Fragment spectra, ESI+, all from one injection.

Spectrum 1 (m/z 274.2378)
- peak 231.2003 I=16.7
- peak 226.2150 I=8.7
- peak 214.1158 I=9.4
- peak 213.2352 I=7.3
- peak 212.2010 I=100.0 <C13H26NO+ (C2H6O2 lost)>
- peak 212.1697 I=8.3
- peak 209.1841 I=9.4
- peak 186.1001 I=12.2
- peak 184.9598 I=12.5
- peak 145.0488 I=5.6
- peak 122.1026 I=9.4
- peak 93.0704 I=9.4 <C7H9+>
Identity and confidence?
Tentative composition C15H32NO3+. It comes off at 238 s.
Structure candidates for C15H31NO3 [M+H]+, most likely first: N-[2-(2-hydroxyethoxy)ethyl]undecanamide, CCCCCCCCCCC(=O)NCCOCCO (37%); N-[3-(2-hydroxyethoxy)propyl]decanamide, CCCCCCCCCC(=O)NCCCOCCO (17%); something else (46%)

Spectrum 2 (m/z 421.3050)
- peak 404.3005 I=19.2
- peak 403.2946 I=100.0 <C24H39N2O3+ (H2O lost)>
- peak 273.1889 I=9.7
- peak 245.1842 I=8.2
- peak 171.1382 I=14.3 <C10H19O2+>
- peak 163.1415 I=7.3
- peak 163.0768 I=6.7
- peak 161.0956 I=6.1 <C11H13O+>
- peak 147.0818 I=5.8
- peak 145.0658 I=5.7 <C10H9O+>
- peak 143.0858 I=5.9 <C11H11+>
- peak 131.1171 I=5.9 <C6H15N2O+>
- peak 119.0821 I=6.8 <C4H11N2O2+>
- peak 114.0903 I=7.7
Annotation?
Tentative composition C24H41N2O4+. This scan alone may not settle the call. It comes off at 228 s.

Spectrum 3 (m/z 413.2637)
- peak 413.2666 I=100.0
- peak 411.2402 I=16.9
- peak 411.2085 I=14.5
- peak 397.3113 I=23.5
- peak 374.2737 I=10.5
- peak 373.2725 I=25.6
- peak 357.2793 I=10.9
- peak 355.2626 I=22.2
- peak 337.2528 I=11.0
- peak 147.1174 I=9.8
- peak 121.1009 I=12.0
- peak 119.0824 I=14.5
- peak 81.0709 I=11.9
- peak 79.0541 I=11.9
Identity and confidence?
Fragments with one fitting formula: 147.1174 C11H15+, 121.1009 C9H13+, 79.0541 C6H7+. No formula scored well. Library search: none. It comes off at 248 s.

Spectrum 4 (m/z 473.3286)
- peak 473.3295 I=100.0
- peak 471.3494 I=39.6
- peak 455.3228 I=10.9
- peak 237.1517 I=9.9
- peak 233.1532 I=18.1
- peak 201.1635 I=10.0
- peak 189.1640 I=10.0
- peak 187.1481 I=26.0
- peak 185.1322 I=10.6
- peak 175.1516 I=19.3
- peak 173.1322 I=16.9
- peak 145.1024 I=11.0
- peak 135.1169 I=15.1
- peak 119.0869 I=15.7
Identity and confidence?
Fragments with one fitting formula: 173.1322 C13H17+, 135.1169 C10H15+. No formula scored well. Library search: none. It comes off at 253 s.

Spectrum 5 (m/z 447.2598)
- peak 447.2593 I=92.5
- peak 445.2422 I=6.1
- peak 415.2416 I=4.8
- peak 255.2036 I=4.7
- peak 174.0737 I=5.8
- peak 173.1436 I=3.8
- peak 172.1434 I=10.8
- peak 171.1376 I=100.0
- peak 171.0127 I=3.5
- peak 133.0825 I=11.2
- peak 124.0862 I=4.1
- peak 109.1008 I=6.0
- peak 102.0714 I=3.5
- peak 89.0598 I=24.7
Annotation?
Fragments with one fitting formula: 109.1008 C8H13+, 89.0598 C4H9O2+. No formula scored well. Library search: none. It comes off at 227 s.

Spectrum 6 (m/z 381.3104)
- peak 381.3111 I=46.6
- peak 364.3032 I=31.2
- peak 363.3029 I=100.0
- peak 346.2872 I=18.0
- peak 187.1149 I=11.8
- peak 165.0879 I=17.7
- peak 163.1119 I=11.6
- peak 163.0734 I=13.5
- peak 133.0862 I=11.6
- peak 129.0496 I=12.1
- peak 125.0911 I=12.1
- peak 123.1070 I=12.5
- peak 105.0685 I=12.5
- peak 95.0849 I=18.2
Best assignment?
Tentative composition C22H41N2O3+. This scan alone may not settle the call. It comes off at 240 s.

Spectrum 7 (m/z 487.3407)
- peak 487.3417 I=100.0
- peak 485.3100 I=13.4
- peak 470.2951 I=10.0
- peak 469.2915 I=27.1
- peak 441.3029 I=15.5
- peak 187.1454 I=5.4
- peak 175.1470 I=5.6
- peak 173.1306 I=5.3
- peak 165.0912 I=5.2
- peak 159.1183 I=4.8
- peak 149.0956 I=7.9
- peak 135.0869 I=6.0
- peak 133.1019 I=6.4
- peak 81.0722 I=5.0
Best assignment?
Composition C30H47O5+; not identified further. This scan alone may not settle the call. It comes off at 238 s.

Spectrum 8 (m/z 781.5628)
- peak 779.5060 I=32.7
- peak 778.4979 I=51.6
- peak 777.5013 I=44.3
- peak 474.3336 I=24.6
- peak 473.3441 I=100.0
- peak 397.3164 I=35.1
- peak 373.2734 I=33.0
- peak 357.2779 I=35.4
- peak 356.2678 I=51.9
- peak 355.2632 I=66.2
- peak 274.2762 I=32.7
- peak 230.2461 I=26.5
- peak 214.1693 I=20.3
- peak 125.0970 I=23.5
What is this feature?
Tentative composition C48H77O8+. Much of the strong signal is not assigned to this ion. It comes off at 250 s.

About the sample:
Organism: Homo sapiens
Acquired on: maXis
Study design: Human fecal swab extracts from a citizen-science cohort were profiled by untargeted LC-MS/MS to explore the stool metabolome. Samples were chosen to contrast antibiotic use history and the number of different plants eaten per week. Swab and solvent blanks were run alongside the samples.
Material: feces (swab extract)
Extract: 90% ethanol
Title: AMG 500 09202016
